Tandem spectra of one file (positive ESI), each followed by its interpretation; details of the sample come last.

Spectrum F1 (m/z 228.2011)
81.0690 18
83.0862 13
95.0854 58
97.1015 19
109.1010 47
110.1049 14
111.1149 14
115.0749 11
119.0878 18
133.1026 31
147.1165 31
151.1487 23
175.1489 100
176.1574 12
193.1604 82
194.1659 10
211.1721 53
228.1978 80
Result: No formula scored well. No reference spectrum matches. RT = 583 s

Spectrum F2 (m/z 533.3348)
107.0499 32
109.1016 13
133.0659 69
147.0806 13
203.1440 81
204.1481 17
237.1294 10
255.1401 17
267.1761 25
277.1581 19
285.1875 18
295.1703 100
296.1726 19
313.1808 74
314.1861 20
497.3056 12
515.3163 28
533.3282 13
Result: Fragments with one fitting formula: 109.1016 C8H13+. No formula scored well. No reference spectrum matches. RT = 585 s

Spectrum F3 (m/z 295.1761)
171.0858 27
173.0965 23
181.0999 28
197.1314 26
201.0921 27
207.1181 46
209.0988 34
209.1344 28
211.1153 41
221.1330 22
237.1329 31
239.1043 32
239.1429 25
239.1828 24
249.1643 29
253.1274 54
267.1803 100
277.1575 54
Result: Precursor loses CO to 267.1803, C3H6 to 253.1274. No formula scored well. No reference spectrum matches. RT = 588 s

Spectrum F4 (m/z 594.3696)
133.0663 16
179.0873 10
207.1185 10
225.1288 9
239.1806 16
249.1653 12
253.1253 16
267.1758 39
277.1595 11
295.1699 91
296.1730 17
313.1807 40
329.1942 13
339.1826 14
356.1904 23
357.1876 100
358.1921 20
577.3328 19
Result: Formula candidates: C29H56NO9S+ 0.08. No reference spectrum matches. RT = 588 s

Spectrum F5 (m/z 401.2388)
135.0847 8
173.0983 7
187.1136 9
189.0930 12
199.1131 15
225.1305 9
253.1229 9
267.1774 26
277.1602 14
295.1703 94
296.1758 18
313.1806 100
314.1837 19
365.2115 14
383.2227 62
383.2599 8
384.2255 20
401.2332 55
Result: Reads as calcium adduct ion (CaC18H39N3O2S+). RT = 597 s

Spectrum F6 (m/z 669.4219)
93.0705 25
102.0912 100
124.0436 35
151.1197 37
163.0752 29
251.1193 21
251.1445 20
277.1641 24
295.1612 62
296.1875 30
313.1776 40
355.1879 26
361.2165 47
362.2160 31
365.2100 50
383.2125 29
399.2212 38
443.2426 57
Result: Fragments with one fitting formula: 93.0705 C7H9+. No formula scored well. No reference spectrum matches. RT = 602 s

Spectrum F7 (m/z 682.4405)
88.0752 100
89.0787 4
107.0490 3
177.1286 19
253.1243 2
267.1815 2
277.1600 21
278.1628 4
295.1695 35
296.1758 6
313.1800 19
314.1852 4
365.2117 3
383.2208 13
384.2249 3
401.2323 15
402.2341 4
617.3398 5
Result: Fragments with one fitting formula: 88.0752 C4H10NO+. Formula candidates: C37H65NO8P+ 0.21. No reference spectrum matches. RT = 610 s

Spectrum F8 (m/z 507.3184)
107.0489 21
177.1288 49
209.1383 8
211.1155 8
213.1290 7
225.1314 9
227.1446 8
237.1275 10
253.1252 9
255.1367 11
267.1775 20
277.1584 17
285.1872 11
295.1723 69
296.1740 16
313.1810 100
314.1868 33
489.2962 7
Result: Formula candidates: C26H43N4O6+ 0.22. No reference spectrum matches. RT = 634 s

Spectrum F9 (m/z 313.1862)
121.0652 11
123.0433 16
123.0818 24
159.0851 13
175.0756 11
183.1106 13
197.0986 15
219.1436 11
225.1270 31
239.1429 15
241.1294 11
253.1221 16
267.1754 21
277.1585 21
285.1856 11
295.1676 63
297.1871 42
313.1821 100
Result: Fragments with one fitting formula: 123.0818 C8H11O+. No formula scored well. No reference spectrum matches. RT = 637 s

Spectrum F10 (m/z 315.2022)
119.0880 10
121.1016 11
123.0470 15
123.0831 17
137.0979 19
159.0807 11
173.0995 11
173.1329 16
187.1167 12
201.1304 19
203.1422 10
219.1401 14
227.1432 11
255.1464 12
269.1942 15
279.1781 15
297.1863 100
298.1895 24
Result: Precursor loses 2 H2O to 279.1781, CH2O2 to 269.1942. Fragments with one fitting formula: 121.1016 C9H13+. No formula scored well. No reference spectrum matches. RT = 642 s

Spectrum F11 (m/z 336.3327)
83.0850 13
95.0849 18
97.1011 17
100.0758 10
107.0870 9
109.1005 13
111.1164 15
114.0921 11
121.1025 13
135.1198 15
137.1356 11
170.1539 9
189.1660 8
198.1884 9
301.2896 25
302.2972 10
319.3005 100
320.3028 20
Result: Fragments with one fitting formula: 121.1025 C9H13+, 111.1164 C8H15+, 107.0870 C8H11+, 97.1011 C7H13+, 83.0850 C6H11+. No formula scored well. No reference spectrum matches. RT = 646 s

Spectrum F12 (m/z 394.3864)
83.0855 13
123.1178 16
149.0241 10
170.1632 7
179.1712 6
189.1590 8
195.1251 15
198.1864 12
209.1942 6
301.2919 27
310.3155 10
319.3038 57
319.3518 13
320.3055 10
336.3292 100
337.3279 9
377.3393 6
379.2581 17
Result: Precursor loses C2H5NO2 to 319.3518. Fragments with one fitting formula: 123.1178 C9H15+, 83.0855 C6H11+. No formula scored well. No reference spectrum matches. RT = 647 s

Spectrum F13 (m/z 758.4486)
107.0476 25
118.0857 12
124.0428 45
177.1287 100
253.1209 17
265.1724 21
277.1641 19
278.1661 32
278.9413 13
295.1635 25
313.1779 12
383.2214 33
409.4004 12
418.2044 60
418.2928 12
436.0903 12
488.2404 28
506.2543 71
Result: Fragments with one fitting formula: 118.0857 C5H12NO2+. No formula scored well. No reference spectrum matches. RT = 690 s

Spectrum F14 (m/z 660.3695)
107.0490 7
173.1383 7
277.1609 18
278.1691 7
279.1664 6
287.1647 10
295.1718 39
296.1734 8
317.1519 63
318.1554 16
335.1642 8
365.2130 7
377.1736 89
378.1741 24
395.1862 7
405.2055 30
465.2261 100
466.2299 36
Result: Best ion formula, uncertain: C36H54NO10+. A better scan would help confirm this. RT = 691 s

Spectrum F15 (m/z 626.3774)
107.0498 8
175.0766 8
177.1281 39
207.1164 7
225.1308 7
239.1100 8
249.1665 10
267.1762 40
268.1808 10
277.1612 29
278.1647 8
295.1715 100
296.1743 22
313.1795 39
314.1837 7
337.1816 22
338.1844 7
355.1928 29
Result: Formula candidates: C29H56NO13+ 0.15. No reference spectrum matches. RT = 695 s

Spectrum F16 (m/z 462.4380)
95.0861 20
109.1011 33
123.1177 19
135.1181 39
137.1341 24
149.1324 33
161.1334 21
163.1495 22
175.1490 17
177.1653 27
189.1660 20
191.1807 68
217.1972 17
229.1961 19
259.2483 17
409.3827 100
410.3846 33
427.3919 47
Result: Fragments with one fitting formula: 163.1495 C12H19+, 137.1341 C10H17+, 135.1181 C10H15+, 123.1177 C9H15+, 95.0861 C7H11+. No formula scored well. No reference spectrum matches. RT = 706 s

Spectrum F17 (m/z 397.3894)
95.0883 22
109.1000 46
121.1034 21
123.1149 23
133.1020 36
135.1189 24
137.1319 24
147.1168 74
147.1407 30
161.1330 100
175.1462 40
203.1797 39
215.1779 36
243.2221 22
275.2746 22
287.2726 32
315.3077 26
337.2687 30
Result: Formula candidates: C23H49N4O+ 0.19. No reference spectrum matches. RT = 715 s

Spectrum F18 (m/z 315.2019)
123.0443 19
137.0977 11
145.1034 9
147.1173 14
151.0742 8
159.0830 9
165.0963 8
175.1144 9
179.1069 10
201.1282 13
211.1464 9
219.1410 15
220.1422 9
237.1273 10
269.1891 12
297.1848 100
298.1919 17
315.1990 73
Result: Fragments with one fitting formula: 137.0977 C9H13O+. No formula scored well. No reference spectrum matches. RT = 716 s

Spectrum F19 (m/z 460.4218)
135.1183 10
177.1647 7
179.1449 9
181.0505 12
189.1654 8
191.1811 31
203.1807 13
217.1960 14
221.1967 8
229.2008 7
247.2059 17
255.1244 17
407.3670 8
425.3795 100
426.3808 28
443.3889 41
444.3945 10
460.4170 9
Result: Fragments with one fitting formula: 135.1183 C10H15+. No formula scored well. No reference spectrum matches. RT = 724 s

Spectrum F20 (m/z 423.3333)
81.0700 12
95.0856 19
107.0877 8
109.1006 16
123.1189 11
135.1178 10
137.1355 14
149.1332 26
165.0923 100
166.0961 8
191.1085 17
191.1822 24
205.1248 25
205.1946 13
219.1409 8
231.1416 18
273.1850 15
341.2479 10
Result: Fragments with one fitting formula: 149.1332 C11H17+, 135.1178 C10H15+. No formula scored well. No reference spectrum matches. RT = 737 s

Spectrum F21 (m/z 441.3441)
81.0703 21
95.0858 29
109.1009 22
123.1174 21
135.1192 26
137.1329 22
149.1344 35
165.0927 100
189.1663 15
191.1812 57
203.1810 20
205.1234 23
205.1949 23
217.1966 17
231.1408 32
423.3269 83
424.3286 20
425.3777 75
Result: Fragments with one fitting formula: 137.1329 C10H17+, 123.1174 C9H15+, 95.0858 C7H11+, 81.0703 C6H9+. No formula scored well. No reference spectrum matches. RT = 740 s

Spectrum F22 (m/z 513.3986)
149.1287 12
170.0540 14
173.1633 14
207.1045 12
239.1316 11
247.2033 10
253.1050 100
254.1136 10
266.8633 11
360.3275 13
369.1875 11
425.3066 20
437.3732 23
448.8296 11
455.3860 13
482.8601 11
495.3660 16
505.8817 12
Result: Best ion formula, uncertain: C32H53N2O3+. Another ion of the same compound would help confirm this. Some main peaks are unassigned, so the spectrum may be mixed. RT = 750 s

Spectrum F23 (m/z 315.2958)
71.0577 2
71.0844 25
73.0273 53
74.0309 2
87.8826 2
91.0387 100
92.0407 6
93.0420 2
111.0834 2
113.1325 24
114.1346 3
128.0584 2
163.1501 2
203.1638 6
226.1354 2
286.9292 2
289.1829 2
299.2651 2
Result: Fragments with one fitting formula: 113.1325 C8H17+, 73.0273 C3H5O2+, 71.0844 C5H11+. No formula scored well. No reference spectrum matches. RT = 754 s

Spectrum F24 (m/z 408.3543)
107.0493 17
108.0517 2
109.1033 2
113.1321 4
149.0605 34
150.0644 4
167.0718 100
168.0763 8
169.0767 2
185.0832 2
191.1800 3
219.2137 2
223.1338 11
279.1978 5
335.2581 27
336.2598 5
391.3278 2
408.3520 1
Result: Formula candidates: C24H46N3O2+ 0.39. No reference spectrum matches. RT = 755 s

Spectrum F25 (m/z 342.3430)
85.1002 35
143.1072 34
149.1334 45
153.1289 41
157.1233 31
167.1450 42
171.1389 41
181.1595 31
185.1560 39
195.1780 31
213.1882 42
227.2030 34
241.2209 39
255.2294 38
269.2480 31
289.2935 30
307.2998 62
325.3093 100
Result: Fragments with one fitting formula: 85.1002 C6H13+. No formula scored well. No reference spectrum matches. RT = 760 s

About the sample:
Species: Euphorbia amygdaloides
Acquired on: Maxis II q-TOF
Preparation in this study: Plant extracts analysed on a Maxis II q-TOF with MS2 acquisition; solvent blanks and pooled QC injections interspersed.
Material: stem
Data set: Various plant parts
MassIVE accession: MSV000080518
